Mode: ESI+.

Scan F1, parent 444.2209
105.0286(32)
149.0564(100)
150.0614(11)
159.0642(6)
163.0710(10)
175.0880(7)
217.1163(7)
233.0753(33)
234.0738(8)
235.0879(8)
Ion formula probably C21H34NO9+. This ion alone may not settle the call. Much of the strong signal is not assigned to this ion. Observed at 318 s.

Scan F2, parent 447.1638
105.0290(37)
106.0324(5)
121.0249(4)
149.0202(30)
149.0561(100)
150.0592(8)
Ion formula C23H27O9+; adduct and structure open. This ion alone may not settle the call. Much of the strong signal is not assigned to this ion. Observed at 325 s.

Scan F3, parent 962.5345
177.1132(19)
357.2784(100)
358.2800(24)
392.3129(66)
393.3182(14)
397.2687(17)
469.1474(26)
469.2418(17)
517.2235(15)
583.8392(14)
Ion formula probably C48H84NO14S2+. This ion alone may not settle the call. Observed at 326 s.
Peak formulas, by exact mass: 357.2784 = C24H37O2+

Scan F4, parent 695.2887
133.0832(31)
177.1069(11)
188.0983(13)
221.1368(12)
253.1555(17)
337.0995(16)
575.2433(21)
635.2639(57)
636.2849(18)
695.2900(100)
Ion formula probably C32H48NaO15+. This scan alone may not settle the call. Observed at 344 s.

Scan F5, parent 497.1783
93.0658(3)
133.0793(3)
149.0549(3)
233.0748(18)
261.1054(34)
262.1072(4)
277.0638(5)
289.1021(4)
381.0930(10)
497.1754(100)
Ion formula probably C25H30NaO9+. This scan alone may not settle the call. Observed at 348 s.

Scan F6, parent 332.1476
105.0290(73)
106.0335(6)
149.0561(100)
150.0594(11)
Ion formula C18H22NO5+; adduct and structure open. This scan alone may not settle the call. Much of the strong signal is not assigned to this ion. Observed at 349 s.

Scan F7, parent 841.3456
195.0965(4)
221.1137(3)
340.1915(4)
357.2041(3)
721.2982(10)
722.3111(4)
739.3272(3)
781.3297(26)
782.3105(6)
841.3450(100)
Ion formula probably C38H58NaO19+. This scan alone may not settle the call. Observed at 350 s.

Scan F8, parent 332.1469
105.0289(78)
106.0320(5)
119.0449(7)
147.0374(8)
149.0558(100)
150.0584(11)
Ion formula C18H22NO5+; adduct and structure open. This scan alone may not settle the call. Much of the strong signal is not assigned to this ion. Observed at 351 s.

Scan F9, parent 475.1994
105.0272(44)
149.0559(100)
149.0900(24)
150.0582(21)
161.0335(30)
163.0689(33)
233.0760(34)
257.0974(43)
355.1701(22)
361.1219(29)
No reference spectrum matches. No confident formula. Observed at 354 s.

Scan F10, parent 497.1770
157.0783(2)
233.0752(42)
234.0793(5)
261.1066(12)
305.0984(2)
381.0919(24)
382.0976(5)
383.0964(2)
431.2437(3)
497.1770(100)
Ion formula probably C25H30NaO9+. This scan alone may not settle the call. Observed at 355 s.

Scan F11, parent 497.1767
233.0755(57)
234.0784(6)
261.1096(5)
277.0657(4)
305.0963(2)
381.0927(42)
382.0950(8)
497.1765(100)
Ion formula probably C25H30NaO9+. This scan alone may not settle the call. Observed at 356 s.

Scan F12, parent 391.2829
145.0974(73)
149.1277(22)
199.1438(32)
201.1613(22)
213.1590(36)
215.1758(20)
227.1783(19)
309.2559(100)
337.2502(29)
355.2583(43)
Ion formula C24H39O4+; adduct and structure open. Much of the strong signal is not assigned to this ion. Observed at 356 s.

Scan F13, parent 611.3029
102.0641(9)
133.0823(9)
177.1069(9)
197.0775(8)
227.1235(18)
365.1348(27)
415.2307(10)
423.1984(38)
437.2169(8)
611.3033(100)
Ion formula C29H48NaO12+; adduct and structure open. This scan alone may not settle the call. Observed at 357 s.

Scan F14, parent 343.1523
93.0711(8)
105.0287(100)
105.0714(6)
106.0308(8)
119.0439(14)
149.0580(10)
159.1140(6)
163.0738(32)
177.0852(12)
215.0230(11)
Ion formula probably C20H23O5+. Much of the strong signal is not assigned to this ion. Observed at 398 s.

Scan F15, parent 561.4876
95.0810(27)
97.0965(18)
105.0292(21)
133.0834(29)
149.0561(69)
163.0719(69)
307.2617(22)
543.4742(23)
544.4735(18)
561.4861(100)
Ion formula probably C36H65O4+. This scan alone may not settle the call. Much of the strong signal is not assigned to this ion. Observed at 433 s.

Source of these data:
Source: Homo sapiens
Instrument: maXis
Study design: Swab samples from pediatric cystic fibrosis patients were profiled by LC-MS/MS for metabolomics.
Clinical group: pediatric cystic fibrosis
Method: maXis LC-MS/MS
Project: Pediatric CF samples
MassIVE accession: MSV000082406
